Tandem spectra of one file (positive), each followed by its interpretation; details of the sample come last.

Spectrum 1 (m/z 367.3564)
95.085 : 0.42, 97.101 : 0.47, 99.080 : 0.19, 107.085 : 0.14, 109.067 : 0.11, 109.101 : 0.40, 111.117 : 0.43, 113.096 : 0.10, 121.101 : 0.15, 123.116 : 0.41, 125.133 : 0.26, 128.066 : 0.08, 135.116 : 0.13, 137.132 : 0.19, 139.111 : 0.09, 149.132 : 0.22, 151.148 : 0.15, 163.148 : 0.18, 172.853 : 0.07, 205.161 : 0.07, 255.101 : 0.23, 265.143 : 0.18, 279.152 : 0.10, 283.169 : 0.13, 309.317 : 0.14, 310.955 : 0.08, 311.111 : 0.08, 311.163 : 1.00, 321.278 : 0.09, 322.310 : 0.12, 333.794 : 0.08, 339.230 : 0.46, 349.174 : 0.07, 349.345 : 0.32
Fragment formulas: 111.117 C8H15+, 97.101 C7H13+, 95.085 C7H11+. Ion C24H47O2+, likely [M+H]+ of C24H46O2; structure open. Retention time: 44.3 min.

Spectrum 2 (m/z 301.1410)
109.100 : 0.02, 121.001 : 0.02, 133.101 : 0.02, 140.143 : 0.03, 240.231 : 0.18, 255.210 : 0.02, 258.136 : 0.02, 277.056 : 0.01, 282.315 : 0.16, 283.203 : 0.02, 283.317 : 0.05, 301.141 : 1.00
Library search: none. No formula scored well. Mass differences fit HNCO to 258.136. Low-mass fragments fit 140.143 C9H18N+, 133.101 C10H13+, 109.100 C8H13+. Retention time: 44.5 min.

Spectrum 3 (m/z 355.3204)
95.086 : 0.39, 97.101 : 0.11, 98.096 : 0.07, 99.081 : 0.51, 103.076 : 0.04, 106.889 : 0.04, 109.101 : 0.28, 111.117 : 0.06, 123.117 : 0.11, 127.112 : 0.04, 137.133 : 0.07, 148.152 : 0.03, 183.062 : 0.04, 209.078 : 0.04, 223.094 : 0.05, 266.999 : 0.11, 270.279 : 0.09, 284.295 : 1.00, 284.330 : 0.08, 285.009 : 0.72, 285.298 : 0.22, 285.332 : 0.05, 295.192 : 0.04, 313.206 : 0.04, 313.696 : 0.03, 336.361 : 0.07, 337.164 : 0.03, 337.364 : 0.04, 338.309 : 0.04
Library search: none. No formula scored well. Low-mass fragments fit 123.117 C9H15+, 109.101 C8H13+, 99.081 C6H11O+, 97.101 C7H13+, 95.086 C7H11+. Retention time: 45.0 min.

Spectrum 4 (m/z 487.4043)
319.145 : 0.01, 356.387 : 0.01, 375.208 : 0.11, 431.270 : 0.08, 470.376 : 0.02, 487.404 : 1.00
Best ion formula, uncertain: C34H51N2+. This scan alone may not settle the call. Retention time: 45.3 min.

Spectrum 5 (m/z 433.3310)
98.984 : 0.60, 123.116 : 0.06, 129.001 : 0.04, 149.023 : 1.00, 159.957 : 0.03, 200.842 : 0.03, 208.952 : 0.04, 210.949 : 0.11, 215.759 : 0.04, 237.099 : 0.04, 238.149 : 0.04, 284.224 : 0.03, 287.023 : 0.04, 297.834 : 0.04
Fragments: 149.023 C8H5O3+, 123.116 C9H15+. Best ion formula, uncertain: C27H45O4+. Retention time: 45.4 min.
Possible structures for C27H44O4 [M+H]+ (probability): 2-O-decyl 1-O-nonyl benzene-1,2-dicarboxylate, CCCCCCCCCCOC(=O)c1ccccc1C(=O)OCCCCCCCCC, p=16%; other, p=84%

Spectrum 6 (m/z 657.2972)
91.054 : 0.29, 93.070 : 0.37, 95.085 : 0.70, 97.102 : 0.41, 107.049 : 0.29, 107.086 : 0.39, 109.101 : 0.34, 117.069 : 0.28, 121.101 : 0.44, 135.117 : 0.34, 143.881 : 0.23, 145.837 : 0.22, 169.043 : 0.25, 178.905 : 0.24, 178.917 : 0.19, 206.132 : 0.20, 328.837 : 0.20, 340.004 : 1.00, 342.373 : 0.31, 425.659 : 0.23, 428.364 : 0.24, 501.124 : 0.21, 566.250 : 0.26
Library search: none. No formula scored well. Low-mass fragments fit 135.117 C10H15+, 121.101 C9H13+, 97.102 C7H13+, 95.085 C7H11+, 93.070 C7H9+. Retention time: 45.4 min.

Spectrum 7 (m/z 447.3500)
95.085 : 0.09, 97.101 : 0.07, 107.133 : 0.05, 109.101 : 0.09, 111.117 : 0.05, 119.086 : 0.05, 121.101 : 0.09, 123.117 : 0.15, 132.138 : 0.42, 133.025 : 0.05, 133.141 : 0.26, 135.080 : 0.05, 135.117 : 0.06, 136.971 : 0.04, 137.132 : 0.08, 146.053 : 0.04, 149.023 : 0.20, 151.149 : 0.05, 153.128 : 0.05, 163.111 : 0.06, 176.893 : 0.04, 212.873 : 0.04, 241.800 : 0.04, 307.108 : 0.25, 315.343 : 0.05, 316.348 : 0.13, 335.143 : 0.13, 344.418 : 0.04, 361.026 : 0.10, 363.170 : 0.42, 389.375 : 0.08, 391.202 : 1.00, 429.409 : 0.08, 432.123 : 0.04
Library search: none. No formula scored well. Low-mass fragments fit 132.138 C7H18NO+, 123.117 C9H15+, 121.101 C9H13+, 109.101 C8H13+, 95.085 C7H11+. Retention time: 45.5 min.

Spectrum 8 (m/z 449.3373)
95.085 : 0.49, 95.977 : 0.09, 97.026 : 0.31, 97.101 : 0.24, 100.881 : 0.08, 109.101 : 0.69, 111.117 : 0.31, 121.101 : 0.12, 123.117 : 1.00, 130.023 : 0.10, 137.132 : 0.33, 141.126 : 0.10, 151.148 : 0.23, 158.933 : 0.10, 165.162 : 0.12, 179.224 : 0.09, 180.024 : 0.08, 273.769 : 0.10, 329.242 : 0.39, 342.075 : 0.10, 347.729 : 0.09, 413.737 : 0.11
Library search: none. No formula scored well. Low-mass fragments fit 137.132 C10H17+, 123.117 C9H15+, 111.117 C8H15+, 109.101 C8H13+, 95.085 C7H11+. Retention time: 45.7 min.

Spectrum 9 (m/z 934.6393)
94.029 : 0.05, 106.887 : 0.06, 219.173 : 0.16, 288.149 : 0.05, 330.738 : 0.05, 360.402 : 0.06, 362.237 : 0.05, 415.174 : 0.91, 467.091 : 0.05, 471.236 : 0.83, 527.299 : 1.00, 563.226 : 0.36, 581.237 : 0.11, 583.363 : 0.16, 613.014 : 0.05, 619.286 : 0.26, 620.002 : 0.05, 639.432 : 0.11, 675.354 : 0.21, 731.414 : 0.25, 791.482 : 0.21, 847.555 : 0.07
Fragment formulas: 583.363 C35H51O7+, 581.237 C32H37O10+, 527.299 C31H43O7+, 471.236 C27H35O7+, 415.174 C23H27O7+, 219.173 C15H23O+. [M+NH4]+ of C56H84O10; best candidate, uncertain: CC(C)(C)c1cc(CCC(=O)OCC(CO)(COC(=O)CCc2cc(C(C)(C)C)c(O)c(C(C)(C)C)c2)COC(=O)CCc2cc(C(C)(C)C)c(O)c(C(C)(C)C)c2)cc(C(C)(C)C)c1O. Retention time: 45.8 min.
Possible structures for C56H84O10 [M+NH4]+ (probability): CC(C)(C)c1cc(CCC(=O)OCC(CO)(COC(=O)CCc2cc(C(C)(C)C)c(O)c(C(C)(C)C)c2)COC(=O)CCc2cc(C(C)(C)C)c(O)c(C(C)(C)C)c2)cc(C(C)(C)C)c1O, p=69%; other, p=31%

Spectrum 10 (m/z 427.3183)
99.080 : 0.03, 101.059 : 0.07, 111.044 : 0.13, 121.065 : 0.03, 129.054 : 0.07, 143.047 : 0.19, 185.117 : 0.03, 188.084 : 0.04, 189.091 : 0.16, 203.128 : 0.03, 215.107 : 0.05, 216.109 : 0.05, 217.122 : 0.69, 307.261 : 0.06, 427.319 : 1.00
Assigned ions: 217.122 C14H17O2+, 189.091 C12H13O2+, 143.047 C8H8NaO+. Best ion formula, uncertain: C26H44NaO3+. Retention time: 45.9 min.
Possible structures for C26H44O3 [M+Na]+ (probability): 1-(4-hydroxyphenyl)ethyl octadecanoate, CCCCCCCCCCCCCCCCCC(=O)OC(C)c1ccc(O)cc1, p=24%; other, p=76%

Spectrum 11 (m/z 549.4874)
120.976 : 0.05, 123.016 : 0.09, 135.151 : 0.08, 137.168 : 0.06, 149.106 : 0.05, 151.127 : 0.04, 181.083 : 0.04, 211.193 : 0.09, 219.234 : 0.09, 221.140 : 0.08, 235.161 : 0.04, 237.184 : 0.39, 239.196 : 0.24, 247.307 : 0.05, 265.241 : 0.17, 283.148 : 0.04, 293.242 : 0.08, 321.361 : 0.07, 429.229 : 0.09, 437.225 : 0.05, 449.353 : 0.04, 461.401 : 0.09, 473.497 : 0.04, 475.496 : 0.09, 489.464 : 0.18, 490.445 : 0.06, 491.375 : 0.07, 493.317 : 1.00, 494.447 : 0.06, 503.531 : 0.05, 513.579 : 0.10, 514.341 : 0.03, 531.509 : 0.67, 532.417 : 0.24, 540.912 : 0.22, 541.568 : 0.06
Ion formula C35H65O4+; adduct and structure open. This scan alone may not settle the call. Some main peaks are unassigned, so the spectrum may be mixed. Retention time: 46.1 min.

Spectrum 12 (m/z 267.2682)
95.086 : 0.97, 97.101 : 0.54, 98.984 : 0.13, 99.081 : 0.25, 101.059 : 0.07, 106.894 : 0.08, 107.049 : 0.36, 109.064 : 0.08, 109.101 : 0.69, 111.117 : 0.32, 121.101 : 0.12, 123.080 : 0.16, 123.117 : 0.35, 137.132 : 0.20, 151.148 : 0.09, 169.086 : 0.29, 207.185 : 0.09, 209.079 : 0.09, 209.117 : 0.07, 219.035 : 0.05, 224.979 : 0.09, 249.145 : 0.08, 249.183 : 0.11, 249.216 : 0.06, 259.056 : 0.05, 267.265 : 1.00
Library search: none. Tentative formulas, best first: C18H35O+, score 0.77. If C18H35O+: fragments: 109.101 C8H13+, 97.101 C7H13+, 95.086 C7H11+. Retention time: 46.1 min.

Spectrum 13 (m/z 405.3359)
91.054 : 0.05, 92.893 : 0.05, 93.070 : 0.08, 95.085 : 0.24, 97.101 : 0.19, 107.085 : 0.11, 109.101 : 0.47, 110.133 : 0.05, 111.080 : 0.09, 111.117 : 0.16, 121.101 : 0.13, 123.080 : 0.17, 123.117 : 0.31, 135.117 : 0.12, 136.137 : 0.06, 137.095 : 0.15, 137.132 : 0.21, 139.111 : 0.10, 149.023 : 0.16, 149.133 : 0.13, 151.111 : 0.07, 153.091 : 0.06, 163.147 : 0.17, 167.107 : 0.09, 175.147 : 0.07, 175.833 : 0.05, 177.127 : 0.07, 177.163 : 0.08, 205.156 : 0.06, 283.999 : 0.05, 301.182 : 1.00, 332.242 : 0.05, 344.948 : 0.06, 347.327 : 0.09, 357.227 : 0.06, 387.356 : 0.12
Peaks explained: 123.117 C9H15+, 109.101 C8H13+. Best ion formula, uncertain: C26H45O3+. Retention time: 46.2 min.
Possible structures for C26H44O3 [M+H]+ (probability): CC(C)CCCC(C)C1CCC2C3CCC(=O)C(C)(CCC(=O)O)C3CCC12C, p=7%; CC(CCCO)C1CCC2C3CCC4CC5(CCC4(C)C3CCC12C)OCCO5, p=4%; other, p=89%

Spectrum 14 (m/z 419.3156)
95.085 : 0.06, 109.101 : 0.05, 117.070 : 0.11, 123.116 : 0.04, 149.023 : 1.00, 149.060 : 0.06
Peaks explained: 149.060 C9H9O2+, 149.023 C8H5O3+, 117.070 C9H9+, 95.085 C7H11+. Ion C26H43O4+, likely [M+H]+ of C26H42O4; structure open. Retention time: 46.5 min.
Possible structures for C26H42O4 [M+H]+ (probability): Diisononyl phthalate, CC(C)CCCCCCOC(=O)c1ccccc1C(=O)OCCCCCCC(C)C, p=8%; Octyl decyl phthalate, CCCCCCCCCCOC(=O)c1ccccc1C(=O)OCCCCCCCC, p=5%; Di(2-nonyl) phthalate, CCCCCCCC(C)OC(=O)c1ccccc1C(=O)OC(C)CCCCCCC, p=3%; Dinonyl phthalate, CCCCCCCCCOC(=O)c1ccccc1C(=O)OCCCCCCCCC, p=3%; other, p=81%

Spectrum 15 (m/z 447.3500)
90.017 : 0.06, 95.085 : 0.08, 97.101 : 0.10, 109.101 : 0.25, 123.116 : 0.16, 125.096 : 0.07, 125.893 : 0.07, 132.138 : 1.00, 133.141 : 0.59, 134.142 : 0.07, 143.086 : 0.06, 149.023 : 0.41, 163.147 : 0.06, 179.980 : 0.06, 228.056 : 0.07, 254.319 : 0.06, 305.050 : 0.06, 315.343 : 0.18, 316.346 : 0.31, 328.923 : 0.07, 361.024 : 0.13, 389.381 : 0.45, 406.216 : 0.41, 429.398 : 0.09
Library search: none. No formula scored well. Low-mass fragments fit 132.138 C7H18NO+, 123.116 C9H15+, 109.101 C8H13+, 97.101 C7H13+, 95.085 C7H11+. Retention time: 46.5 min.

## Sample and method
Source: Homo sapiens
Instrument: LTQ Orbitrap Velos
Treatment: mock infection
Extract: MPLEx chloroform/methanol, lipid phase
Time: 48 h
Material: primary human airway epithelial cells
Method: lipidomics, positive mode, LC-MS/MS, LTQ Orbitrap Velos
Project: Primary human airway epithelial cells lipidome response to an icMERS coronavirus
